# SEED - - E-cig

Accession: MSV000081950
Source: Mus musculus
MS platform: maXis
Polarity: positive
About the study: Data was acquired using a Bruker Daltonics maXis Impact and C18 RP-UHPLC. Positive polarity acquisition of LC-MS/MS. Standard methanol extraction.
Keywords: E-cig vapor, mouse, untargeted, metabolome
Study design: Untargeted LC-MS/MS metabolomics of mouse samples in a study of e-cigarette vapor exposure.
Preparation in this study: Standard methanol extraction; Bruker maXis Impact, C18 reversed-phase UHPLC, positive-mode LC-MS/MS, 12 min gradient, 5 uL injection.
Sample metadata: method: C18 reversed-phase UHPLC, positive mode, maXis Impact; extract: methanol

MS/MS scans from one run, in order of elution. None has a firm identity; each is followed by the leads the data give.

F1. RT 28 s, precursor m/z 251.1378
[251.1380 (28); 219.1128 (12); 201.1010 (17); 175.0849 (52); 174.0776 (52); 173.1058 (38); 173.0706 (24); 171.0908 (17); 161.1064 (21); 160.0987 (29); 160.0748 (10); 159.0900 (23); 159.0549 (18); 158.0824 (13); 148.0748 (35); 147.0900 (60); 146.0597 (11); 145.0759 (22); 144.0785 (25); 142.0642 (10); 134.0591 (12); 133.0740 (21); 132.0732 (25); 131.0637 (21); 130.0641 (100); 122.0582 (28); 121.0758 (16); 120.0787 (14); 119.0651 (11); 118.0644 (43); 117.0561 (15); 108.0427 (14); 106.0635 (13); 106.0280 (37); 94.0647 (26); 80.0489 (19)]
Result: Tentative composition C13H19N2O3+. Estimated probability 0.55.

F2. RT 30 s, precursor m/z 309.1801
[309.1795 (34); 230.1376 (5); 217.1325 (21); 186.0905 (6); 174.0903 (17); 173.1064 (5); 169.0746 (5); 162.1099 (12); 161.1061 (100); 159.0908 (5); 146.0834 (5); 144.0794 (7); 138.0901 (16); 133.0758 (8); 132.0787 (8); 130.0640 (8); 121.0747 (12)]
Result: By mass alone: 138.0901 C8H12NO+, 121.0747 C7H9N2+.

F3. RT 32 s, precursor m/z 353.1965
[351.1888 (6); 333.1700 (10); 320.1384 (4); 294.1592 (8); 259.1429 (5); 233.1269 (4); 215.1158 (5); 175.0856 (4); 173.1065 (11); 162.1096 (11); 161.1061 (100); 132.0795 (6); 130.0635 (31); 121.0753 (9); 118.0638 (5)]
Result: By mass alone: 121.0753 C7H9N2+.

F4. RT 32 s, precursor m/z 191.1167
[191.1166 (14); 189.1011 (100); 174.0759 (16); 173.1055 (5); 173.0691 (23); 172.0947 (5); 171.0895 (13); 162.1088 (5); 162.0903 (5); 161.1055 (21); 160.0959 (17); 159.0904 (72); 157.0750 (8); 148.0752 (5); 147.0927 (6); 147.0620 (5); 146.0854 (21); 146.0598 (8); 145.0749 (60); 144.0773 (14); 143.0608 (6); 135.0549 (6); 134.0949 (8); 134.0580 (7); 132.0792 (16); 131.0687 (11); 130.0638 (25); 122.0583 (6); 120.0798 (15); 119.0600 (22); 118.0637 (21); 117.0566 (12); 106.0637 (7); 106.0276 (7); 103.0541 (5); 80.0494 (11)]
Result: Ion C11H15N2O+, likely [M+H]+ of C11H14N2O; structure open. Estimated probability 0.87.
Ranked candidates for C11H14N2O [M+H]+: 2-(Pyridin-3-yl)piperidine-1-carbaldehyde, O=CN1CCCCC1c1cccnc1 0.18; Cytisine, O=c1cccc2n1CC1CNCC2C1 0.06; none of these 0.76

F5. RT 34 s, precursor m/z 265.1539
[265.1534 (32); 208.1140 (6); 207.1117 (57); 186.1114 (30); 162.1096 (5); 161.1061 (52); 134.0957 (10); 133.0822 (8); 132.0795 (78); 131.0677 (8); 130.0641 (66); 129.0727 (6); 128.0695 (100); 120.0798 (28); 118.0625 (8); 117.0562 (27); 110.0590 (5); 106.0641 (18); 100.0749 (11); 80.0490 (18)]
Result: Tentative formulas, best first: C14H21N2O3+ 0.64. If C14H21N2O3+: fragments: 207.1117 C11H15N2O2+, 186.1114 C9H16NO3+, 128.0695 C6H10NO2+, 120.0798 C8H10N+.

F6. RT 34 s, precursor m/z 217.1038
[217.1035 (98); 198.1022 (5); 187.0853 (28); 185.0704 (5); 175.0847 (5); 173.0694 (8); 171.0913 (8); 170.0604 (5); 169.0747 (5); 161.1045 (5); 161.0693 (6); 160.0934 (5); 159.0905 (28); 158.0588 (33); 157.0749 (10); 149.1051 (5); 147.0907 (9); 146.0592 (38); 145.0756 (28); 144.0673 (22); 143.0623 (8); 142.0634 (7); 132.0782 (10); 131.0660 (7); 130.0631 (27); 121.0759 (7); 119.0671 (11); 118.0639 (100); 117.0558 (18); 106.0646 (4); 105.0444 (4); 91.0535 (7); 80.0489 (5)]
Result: By mass alone: 147.0907 C9H11N2+, 118.0639 C8H8N+, 91.0535 C7H7+.

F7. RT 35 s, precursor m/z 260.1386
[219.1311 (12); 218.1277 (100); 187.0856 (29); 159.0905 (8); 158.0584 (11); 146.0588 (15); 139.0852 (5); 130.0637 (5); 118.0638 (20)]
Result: Tentative formulas, best first: C14H18N3O2+ 0.10. Mass differences fit C2H2O to 218.1277. By mass alone: 118.0638 C8H8N+.

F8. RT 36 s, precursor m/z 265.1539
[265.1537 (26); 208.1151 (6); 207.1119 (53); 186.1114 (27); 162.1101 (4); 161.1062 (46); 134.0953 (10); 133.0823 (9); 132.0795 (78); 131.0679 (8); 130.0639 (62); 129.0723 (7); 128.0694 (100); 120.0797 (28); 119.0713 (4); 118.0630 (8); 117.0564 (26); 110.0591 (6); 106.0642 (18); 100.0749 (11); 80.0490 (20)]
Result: Tentative formulas, best first: C14H21N2O3+ 0.64. If C14H21N2O3+: main product ions: 207.1119 C11H15N2O2+, 186.1114 C9H16NO3+, 128.0694 C6H10NO2+, 120.0797 C8H10N+.

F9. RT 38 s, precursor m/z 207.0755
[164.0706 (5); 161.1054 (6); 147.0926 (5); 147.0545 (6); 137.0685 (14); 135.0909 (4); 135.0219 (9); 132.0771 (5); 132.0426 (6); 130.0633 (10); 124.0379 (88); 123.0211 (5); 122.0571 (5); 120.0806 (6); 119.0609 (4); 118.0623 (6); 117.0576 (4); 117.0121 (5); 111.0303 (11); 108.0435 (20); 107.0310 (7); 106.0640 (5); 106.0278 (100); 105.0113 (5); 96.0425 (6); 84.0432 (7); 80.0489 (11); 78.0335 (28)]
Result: Fragment formulas: 124.0379 C6H6NO2+, 106.0278 C6H4NO+, 78.0335 C5H4N+. Ion C10H11N2O3+, likely [M+H]+ of C10H10N2O3; structure open. Estimated probability 0.82.

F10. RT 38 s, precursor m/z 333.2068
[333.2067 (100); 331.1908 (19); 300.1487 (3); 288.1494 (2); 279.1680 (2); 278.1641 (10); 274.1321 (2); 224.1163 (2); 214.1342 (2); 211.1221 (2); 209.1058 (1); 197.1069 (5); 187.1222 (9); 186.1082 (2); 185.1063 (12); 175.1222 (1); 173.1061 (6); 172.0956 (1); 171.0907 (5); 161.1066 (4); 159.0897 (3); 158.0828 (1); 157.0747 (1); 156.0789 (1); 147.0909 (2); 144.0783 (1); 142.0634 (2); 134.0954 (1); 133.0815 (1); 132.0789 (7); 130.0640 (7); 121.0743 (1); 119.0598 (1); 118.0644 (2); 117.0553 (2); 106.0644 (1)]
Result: Reads as calcium adduct ion (CaC17H31N3O+). Estimated probability 0.55.

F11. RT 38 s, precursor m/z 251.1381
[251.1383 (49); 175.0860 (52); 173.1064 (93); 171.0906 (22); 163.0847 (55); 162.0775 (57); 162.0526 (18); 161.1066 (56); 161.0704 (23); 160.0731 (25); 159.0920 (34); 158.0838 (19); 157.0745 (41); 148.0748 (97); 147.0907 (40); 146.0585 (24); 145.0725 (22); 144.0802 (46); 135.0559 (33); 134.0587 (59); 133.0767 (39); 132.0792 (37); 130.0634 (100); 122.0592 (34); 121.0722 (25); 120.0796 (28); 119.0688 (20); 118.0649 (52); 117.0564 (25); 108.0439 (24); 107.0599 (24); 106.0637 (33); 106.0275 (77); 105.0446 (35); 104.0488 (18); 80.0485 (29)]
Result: By mass alone: 147.0907 C9H11N2+, 122.0592 C7H8NO+, 106.0637 C7H8N+, 105.0446 C6H5N2+, 80.0485 C5H6N+.

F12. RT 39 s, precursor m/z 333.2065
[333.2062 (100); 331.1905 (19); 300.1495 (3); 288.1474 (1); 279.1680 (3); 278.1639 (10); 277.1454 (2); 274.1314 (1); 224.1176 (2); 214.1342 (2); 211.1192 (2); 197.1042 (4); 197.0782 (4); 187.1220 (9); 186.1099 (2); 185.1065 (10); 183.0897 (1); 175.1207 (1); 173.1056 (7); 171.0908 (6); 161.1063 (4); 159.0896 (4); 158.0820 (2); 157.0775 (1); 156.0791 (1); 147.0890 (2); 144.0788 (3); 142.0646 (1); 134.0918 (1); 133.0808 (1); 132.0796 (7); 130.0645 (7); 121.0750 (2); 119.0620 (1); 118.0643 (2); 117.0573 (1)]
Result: Reads as calcium adduct ion (CaC17H31N3O+). Estimated probability 0.55.

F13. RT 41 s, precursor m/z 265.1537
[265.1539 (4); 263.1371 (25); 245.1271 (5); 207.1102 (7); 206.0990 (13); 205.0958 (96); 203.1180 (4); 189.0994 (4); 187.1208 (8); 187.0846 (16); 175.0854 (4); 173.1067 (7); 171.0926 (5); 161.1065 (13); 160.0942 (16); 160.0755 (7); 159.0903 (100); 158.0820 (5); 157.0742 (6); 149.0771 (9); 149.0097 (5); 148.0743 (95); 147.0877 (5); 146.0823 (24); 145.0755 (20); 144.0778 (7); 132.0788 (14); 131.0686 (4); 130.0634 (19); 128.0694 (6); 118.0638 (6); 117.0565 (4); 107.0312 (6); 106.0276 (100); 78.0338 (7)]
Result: Tentative formulas, best first: C14H21N2O3+ 0.17. By mass alone: 145.0755 C9H9N2+, 128.0694 C6H10NO2+, 118.0638 C8H8N+, 78.0338 C5H4N+.

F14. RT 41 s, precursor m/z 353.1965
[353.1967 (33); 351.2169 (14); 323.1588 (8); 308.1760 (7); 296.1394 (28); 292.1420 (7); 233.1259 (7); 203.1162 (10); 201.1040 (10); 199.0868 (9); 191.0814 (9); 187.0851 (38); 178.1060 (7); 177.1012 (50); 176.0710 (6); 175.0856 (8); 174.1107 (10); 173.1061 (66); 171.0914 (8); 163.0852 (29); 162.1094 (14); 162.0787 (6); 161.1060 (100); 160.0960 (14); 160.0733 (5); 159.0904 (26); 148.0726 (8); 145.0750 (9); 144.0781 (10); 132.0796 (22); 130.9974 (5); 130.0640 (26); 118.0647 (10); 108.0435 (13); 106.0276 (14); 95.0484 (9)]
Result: Tentative composition C20H25N4O2+. This ion alone may not settle the call. Estimated probability 0.56.

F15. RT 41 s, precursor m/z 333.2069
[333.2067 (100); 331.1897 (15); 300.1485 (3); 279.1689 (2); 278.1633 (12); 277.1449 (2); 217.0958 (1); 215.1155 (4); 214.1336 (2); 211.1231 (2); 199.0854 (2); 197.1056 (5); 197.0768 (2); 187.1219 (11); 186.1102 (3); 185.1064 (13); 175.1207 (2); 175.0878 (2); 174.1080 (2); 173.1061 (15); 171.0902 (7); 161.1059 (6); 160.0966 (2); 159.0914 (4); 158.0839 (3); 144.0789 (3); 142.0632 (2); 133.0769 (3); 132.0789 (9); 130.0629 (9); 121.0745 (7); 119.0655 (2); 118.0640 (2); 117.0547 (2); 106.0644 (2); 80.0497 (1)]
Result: Reads as calcium adduct ion (CaC17H31N3O+). Estimated probability 0.51.

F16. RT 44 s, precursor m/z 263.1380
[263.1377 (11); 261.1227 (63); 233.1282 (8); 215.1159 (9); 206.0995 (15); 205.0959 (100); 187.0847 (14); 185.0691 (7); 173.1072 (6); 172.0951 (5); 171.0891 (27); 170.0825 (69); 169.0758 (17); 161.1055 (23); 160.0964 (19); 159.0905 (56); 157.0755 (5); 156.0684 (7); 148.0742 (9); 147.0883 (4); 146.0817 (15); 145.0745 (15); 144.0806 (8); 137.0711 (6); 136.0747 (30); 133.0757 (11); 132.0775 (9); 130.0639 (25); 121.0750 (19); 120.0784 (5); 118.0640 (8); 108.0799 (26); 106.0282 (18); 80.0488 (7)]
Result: By mass alone: 145.0745 C9H9N2+, 136.0747 C8H10NO+, 133.0757 C8H9N2+, 121.0750 C7H9N2+, 108.0799 C7H10N+.
